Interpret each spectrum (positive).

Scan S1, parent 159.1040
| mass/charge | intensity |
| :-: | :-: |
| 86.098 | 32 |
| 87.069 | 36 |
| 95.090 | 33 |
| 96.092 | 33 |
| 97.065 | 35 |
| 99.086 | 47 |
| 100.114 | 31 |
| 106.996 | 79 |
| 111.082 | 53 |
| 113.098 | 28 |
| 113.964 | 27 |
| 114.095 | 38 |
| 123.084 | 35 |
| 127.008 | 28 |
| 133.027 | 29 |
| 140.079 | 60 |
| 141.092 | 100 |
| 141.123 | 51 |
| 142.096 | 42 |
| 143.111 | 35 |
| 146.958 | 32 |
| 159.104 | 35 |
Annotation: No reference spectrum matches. No confident formula. Precursor loses CH2O2 to 113.098. tR 1.7 min.

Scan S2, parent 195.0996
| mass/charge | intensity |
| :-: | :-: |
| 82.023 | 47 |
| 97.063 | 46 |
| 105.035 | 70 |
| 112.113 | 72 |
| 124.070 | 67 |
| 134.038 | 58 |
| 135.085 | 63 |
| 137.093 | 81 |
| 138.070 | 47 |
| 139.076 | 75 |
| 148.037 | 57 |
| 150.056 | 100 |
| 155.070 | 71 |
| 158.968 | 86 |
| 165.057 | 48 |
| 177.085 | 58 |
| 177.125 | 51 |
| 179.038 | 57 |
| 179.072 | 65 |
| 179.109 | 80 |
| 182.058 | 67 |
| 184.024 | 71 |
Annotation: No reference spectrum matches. No confident formula. tR 1.9 min.

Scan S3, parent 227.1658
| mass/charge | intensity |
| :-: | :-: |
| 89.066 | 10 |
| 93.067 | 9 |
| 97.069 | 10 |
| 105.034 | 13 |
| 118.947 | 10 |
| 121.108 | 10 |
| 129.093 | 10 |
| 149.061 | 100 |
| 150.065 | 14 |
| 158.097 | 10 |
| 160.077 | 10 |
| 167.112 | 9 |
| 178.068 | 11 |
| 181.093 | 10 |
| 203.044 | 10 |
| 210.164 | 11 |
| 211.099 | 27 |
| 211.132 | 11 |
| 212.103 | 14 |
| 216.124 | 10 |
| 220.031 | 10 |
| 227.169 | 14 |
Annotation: Tentative composition C13H23O3+. The call may need more than this one scan. Some main peaks are unassigned, so the spectrum may be mixed. tR 2.0 min.

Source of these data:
Organism or sample type: Homo sapiens
Acquired on: maXis
Preparation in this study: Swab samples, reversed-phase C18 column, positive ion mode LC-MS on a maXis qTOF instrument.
Method: C18 column, positive mode, maXis
Material: skin swab, hand
Data set: Surferbiome Morocco
Accession: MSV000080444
